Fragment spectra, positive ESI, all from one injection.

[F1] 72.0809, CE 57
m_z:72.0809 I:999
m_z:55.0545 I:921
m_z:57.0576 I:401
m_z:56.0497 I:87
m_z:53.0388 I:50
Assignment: Likely formula C4H9N ([M+H]+, ion C4H10N+). Confidence 0.91. RT 723 s.
Possible structures (probability): Pyrrolidine, C1CCNC1 as [M+H]+, p=42%; 1-amino-2-methylpropan-2-ol, CC(C)(O)CN as [M+H-H2O]+, p=5%; something else, p=53%
Peak assignments: 72.0809: C4H10N+ (precursor); 56.0497: C3H6N+ (loss of CH4); 55.0545: C4H7+ (loss of NH3)

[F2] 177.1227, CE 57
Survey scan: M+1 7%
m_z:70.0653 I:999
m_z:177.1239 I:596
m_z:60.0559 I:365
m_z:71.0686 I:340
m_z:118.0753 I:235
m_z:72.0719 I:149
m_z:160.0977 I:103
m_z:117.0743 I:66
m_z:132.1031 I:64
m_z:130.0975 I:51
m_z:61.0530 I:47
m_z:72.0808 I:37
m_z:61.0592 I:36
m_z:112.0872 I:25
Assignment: Fragments with one fitting formula: 130.0975 C5H12N3O+, 70.0653 C4H8N+. Often a marker: 70.0653 (proline immonium); isomers are possible. No formula scored well. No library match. RT 566 s.

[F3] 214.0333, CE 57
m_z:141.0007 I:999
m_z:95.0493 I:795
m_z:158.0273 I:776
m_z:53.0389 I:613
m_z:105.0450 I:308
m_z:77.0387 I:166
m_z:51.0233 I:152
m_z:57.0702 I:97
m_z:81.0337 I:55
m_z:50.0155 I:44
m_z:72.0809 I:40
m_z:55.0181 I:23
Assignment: Fragments with one fitting formula: 81.0337 C5H5O+, 53.0389 C4H5+, 51.0233 C4H3+. Formula candidates: C9H9FNO2S+, score 0.27. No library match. The spectrum may be mixed. RT 552 s.

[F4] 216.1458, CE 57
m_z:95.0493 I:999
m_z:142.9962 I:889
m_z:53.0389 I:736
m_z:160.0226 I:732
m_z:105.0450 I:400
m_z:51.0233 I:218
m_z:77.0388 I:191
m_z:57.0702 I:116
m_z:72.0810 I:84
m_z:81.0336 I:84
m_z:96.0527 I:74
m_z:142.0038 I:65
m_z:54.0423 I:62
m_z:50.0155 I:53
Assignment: Best ion formula, uncertain: C8H18N5O2+. This ion alone may not settle the call. Confidence 0.74. The spectrum may be mixed. RT 544 s.
Peak assignments: 105.0450: C6H5N2+ (loss of C2H13N3O2); 81.0336: C5H5O+ (loss of C3H13N5O); 72.0810: C4H10N+ (loss of C4H8N4O2); 57.0702: C4H9+ (loss of C4H9N5O2); 53.0389: C4H5+ (loss of C4H13N5O2); 51.0233: C4H3+ (loss of C4H15N5O2)

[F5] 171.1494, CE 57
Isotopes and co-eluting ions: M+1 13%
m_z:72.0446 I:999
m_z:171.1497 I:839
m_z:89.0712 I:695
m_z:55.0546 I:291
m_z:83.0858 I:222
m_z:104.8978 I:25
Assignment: Likely formula C9H18N2O ([M+H]+, ion C9H19N2O+). Confidence 0.90. RT 646 s.
Possible structures for C9H18N2O [M+H]+ (probability): 3-Cyclohexyl-1,1-dimethylurea, CN(C)C(=O)NC1CCCCC1, p=28%; something else, p=72%
Peak assignments: 171.1497: C9H19N2O+ (precursor); 89.0712: C3H9N2O+ (loss of C6H10); 83.0858: C6H11+ (loss of C3H8N2O); 72.0446: C3H6NO+ (loss of C6H13N); 55.0546: C4H7+ (loss of C5H12N2O)

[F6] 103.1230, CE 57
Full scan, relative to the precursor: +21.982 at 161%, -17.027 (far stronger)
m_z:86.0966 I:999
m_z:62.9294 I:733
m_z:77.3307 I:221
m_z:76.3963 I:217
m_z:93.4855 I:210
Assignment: Likely formula C5H14N2 ([M+H]+, ion C5H15N2+). Some main peaks are unassigned, so the spectrum may be mixed. RT 542 s.

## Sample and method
Source given for the study: Eggerthella lenta
Acquired on: Thermo Q Exactive HF hybrid Orbitrap
Run details: material: Bacterial culture supernatant; chromatography: HILIC; ACQUITY UPLC BEH Amide (150 x 2.1mm,1.7um); strain: 2243; time point: TP3; sample: R_2243_TP3i_3; arg group: R
Title: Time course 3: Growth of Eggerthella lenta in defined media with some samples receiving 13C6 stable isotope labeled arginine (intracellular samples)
